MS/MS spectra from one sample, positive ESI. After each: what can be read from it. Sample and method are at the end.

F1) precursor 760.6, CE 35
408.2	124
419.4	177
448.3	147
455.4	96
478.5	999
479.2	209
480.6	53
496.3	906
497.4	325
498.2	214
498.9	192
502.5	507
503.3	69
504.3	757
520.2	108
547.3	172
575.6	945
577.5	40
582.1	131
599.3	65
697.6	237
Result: Best ion formula, uncertain: C42H83NO8P+. A better scan would help confirm this. RT 46.4 min.

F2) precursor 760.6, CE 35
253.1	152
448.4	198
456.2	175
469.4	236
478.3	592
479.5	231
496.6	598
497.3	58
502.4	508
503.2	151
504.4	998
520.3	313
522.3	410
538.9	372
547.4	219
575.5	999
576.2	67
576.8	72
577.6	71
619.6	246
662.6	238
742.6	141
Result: Best ion formula, uncertain: C42H83NO8P+. A better scan would help confirm this. RT 46.4 min.

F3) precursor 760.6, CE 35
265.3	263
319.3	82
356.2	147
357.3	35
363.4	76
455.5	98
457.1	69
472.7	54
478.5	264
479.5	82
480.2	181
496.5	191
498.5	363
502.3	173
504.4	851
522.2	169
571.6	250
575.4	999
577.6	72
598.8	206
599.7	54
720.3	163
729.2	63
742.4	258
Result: Best ion formula, uncertain: C42H83NO8P+. A better scan would help confirm this. Estimated probability 0.70. RT 46.4 min.

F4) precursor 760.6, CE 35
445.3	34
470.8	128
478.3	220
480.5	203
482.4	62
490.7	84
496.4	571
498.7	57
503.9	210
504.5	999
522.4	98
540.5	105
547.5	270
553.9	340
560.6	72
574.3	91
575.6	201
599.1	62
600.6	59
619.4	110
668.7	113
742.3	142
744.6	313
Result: Tentatively the lipid PC 34:1 (C42H83NO8P, [M]+). Estimated probability 0.52. RT 46.5 min.

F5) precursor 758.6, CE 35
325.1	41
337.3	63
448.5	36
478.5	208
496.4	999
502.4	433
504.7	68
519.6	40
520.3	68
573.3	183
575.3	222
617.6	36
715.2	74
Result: Best ion formula, uncertain: C42H81NO8P+. Estimated probability 0.67. RT 46.6 min.

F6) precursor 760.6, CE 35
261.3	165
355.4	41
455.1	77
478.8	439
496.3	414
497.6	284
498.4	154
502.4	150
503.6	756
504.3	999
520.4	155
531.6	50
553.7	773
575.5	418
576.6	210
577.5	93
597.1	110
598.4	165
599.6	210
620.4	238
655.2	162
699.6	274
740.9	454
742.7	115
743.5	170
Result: Best ion formula, uncertain: C42H83NO8P+. RT 46.8 min.

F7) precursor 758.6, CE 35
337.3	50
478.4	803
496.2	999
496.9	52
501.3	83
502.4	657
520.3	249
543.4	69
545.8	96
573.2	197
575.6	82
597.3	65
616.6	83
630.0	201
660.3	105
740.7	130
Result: Best ion formula, uncertain: C42H81NO8P+. RT 47.0 min.

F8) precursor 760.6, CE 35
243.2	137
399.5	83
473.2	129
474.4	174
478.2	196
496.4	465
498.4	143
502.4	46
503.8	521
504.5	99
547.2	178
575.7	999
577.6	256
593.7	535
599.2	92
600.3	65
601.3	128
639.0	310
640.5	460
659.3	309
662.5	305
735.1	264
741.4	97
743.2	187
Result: Best ion formula, uncertain: C42H83NO8P+. RT 47.1 min.

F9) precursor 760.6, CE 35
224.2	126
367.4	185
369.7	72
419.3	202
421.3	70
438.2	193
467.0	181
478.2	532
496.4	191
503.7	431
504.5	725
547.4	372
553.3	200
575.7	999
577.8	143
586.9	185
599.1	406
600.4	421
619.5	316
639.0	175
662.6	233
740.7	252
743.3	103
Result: Best ion formula, uncertain: C42H83NO8P+. RT 47.2 min.

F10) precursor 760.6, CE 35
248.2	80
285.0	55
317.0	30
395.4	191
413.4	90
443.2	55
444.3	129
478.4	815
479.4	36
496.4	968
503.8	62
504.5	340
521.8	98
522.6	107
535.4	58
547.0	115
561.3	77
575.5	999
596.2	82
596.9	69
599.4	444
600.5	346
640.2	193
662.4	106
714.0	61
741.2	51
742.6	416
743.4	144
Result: Tentatively the lipid PC 34:1 (C42H83NO8P, [M]+). Estimated probability 0.52. RT 47.3 min.

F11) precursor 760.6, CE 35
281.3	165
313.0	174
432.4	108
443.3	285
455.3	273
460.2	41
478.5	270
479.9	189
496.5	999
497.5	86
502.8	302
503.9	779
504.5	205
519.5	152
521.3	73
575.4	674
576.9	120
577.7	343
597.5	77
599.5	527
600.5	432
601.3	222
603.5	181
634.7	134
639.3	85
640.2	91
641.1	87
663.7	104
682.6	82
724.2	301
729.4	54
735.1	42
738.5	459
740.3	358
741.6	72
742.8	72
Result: Best ion formula, uncertain: C42H83NO8P+. RT 47.3 min.

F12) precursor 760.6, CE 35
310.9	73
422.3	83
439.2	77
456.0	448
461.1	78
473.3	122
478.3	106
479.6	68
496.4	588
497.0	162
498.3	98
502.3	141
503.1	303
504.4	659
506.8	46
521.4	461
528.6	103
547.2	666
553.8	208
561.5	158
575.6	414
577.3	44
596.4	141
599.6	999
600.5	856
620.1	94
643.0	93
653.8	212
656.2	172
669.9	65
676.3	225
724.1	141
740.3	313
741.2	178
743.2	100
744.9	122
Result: Tentatively the lipid PC 34:1 (C42H83NO8P, [M]+). RT 47.3 min.

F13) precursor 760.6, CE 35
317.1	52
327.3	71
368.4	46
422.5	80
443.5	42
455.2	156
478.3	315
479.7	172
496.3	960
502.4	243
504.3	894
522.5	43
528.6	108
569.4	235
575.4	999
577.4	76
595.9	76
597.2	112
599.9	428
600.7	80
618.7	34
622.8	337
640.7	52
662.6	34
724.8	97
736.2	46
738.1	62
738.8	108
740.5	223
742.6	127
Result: Best ion formula, uncertain: C42H83NO8P+. RT 47.5 min.

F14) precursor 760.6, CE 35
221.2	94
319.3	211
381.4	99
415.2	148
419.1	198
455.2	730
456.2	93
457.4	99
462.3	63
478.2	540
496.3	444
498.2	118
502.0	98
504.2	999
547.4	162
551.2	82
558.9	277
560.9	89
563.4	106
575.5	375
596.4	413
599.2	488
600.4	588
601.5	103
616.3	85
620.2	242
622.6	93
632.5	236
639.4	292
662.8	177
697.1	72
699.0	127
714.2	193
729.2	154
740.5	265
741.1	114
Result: Best ion formula, uncertain: C42H83NO8P+. RT 47.7 min.

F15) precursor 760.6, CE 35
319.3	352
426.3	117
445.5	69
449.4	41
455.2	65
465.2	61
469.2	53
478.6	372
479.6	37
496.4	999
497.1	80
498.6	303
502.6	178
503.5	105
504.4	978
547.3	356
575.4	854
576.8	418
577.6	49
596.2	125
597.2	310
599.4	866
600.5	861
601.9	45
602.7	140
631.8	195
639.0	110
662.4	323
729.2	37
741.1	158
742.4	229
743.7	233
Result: Best ion formula, uncertain: C42H83NO8P+. RT 48.0 min.

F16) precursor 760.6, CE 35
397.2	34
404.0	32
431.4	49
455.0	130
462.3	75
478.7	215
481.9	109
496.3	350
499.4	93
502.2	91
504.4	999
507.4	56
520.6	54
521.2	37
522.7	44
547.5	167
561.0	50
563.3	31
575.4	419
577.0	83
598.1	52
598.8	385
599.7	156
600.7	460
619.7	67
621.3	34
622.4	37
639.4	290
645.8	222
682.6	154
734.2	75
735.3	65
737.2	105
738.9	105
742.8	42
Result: Tentatively the lipid PC 34:1 (C42H83NO8P, [M]+). RT 48.1 min.

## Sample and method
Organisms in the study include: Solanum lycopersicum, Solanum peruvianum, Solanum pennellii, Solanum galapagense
Instrument: LTQ-FT (Thermo Fisher Scientific)
This injection: organism: Solanum lycopersicum; tissue: fruit; cultivar: Micro-Tom
Dataset: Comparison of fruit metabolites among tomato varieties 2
